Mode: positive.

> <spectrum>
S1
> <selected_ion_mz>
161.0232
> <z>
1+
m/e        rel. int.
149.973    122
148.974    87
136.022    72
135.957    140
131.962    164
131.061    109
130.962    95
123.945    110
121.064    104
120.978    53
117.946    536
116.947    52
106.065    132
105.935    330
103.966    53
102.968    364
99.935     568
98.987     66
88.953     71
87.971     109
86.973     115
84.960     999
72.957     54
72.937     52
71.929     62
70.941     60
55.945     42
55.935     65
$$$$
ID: Likely inorganic or metal-containing ion. Retention 8.1 min.

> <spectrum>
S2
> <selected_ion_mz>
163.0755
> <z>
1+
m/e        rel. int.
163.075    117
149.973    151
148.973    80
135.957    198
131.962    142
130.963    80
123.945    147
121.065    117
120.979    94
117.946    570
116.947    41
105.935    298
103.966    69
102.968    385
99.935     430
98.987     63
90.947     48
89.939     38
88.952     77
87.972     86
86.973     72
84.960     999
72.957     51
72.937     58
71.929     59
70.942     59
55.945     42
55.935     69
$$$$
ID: Likely inorganic or metal-containing ion. Retention 8.1 min.

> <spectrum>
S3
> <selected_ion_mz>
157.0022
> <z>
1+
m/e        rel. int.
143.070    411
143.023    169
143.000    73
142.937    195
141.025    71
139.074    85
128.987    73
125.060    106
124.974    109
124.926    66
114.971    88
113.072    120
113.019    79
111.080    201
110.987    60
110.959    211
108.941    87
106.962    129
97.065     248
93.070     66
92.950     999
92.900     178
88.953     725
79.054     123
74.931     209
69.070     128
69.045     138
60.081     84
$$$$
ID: Unknown. Retention 8.1 min.

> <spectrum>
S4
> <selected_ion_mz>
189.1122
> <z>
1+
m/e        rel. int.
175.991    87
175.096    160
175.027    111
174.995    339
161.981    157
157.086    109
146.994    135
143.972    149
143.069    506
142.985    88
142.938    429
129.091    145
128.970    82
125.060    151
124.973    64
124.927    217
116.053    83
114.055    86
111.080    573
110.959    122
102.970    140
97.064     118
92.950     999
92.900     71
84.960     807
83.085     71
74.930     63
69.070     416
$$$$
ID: Ion C9H17O4+, likely [M+H]+ of C9H16O4; structure open. Much of the strong signal is not assigned to this ion. Retention 8.1 min.

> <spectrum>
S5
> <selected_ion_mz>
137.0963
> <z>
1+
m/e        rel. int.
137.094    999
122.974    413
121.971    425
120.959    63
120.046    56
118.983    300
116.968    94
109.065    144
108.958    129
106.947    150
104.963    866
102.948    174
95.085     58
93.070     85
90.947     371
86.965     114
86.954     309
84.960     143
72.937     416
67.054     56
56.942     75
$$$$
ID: Best ion formula, uncertain: C9H13O+. The call may need more than this one scan. Retention 8.3 min.

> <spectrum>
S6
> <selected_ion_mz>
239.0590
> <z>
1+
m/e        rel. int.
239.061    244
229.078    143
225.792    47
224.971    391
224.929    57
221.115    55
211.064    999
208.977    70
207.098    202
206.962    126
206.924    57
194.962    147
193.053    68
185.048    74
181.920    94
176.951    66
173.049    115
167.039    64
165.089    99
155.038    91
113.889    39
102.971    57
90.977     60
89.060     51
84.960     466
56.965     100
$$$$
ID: Neutral losses: CO to 211.064. Retention 8.3 min.

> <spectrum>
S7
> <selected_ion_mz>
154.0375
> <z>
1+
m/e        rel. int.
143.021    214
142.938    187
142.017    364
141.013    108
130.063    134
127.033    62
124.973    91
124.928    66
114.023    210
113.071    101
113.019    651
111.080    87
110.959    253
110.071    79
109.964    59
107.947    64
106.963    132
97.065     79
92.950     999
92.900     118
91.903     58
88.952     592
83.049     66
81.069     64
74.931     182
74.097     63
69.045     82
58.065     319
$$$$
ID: No confident match or formula. Retention 8.3 min.

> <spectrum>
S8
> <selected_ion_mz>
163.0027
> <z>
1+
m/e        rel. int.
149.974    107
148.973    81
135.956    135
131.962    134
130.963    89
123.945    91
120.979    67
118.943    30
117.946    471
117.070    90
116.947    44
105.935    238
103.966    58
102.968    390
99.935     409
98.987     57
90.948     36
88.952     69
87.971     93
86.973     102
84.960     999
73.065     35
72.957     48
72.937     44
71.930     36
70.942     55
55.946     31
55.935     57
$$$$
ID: Likely inorganic or metal-containing ion. Retention 8.3 min.

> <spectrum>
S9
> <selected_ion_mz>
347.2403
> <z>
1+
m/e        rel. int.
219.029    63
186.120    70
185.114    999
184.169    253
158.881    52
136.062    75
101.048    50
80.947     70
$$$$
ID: Ion C16H36NaO6+, likely [2M+Na]+ of C8H18O3; structure open. Another ion of the same compound would help confirm this. Retention 8.4 min.
Annotated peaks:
- m/z 185.114 C8H18NaO3+ (C8H18O3 lost)

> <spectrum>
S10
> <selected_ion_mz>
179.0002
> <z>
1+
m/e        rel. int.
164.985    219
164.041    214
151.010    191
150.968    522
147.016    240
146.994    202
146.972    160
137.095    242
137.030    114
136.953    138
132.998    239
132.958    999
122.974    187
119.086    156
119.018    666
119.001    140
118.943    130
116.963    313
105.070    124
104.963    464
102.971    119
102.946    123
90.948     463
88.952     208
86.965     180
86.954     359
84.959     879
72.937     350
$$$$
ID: Likely inorganic or metal-containing ion. Retention 9.5 min.

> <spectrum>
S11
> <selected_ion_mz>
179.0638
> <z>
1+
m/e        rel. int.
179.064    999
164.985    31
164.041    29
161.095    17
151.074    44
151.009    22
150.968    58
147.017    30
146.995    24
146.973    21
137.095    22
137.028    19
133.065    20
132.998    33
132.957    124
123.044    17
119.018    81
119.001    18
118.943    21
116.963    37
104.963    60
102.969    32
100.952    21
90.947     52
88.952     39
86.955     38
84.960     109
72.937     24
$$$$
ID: Not annotated. Retention 9.5 min.

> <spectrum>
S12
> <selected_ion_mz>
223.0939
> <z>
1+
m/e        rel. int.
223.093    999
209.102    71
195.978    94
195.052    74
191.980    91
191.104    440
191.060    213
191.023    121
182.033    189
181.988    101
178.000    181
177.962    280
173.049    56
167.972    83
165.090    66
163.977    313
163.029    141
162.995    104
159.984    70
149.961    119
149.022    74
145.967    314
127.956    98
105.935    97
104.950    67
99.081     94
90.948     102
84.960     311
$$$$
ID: Best ion formula, uncertain: C10H16NaO4+. A better scan would help confirm this. Retention 9.6 min.

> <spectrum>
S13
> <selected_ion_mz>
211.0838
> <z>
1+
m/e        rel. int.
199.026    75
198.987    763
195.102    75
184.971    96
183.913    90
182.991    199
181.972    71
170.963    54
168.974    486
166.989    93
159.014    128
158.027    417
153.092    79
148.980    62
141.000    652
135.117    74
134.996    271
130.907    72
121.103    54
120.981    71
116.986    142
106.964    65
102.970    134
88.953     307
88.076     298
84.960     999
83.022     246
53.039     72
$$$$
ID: Unknown. Retention 9.9 min.

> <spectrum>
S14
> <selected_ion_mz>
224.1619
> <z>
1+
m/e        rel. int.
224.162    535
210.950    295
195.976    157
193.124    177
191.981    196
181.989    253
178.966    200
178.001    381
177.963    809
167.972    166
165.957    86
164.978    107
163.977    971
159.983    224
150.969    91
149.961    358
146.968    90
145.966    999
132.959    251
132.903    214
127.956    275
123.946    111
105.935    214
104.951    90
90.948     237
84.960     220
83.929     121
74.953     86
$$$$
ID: Likely inorganic or metal-containing ion. Retention 10.0 min.

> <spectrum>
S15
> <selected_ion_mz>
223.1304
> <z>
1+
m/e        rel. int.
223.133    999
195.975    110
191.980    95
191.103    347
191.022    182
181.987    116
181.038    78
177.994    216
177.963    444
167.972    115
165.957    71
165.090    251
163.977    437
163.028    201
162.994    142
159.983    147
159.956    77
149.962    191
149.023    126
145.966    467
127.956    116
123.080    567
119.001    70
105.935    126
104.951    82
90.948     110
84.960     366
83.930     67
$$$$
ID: Neutral losses: CH4O to 191.103. Retention 10.2 min.

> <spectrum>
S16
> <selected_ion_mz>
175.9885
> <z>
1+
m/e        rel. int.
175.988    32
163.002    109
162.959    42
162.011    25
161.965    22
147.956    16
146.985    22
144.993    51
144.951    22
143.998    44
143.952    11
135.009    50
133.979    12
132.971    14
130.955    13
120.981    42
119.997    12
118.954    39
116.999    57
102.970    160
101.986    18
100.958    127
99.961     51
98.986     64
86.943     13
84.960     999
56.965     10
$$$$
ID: Likely inorganic or metal-containing ion. Retention 10.4 min.

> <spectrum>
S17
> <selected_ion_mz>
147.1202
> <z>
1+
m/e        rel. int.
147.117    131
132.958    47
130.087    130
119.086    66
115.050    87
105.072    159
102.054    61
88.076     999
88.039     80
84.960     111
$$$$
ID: Best ion formula, uncertain: C8H19S+. Much of the strong signal is not assigned to this ion. Retention 10.9 min.

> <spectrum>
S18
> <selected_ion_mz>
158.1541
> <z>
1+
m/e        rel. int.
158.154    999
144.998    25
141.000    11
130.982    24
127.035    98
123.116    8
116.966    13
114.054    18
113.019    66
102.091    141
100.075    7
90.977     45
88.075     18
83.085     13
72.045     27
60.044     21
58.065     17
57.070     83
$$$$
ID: Best ion formula, uncertain: C9H20NO+. Retention 10.9 min.
Annotated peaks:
- m/z 57.070 C4H9+ (C5H11NO lost)
- m/z 58.065 C3H8N+ (C6H12O lost)
- m/z 60.044 C2H6NO+ (C7H14 lost)
- m/z 72.045 C3H6NO+ (C6H14 lost)
- m/z 83.085 C6H11+ (C3H9NO lost)
- m/z 88.075 C4H10NO+ (C5H10 lost)
- m/z 100.075 C5H10NO+ (C4H10 lost)
- m/z 102.091 C5H12NO+ (C4H8 lost)
- m/z 123.116 C9H15+ (H2O + NH3 lost)
- m/z 158.154 C9H20NO+ (precursor)

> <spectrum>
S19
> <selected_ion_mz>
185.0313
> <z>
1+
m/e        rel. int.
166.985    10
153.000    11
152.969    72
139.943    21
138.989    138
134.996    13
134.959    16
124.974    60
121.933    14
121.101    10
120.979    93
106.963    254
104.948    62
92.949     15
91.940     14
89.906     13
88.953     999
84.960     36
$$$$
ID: Likely inorganic or metal-containing ion. Retention 10.9 min.

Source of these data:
Species: Mus musculus
Acquired on: Q Exactive HF
Material: pancreatic islets
Study: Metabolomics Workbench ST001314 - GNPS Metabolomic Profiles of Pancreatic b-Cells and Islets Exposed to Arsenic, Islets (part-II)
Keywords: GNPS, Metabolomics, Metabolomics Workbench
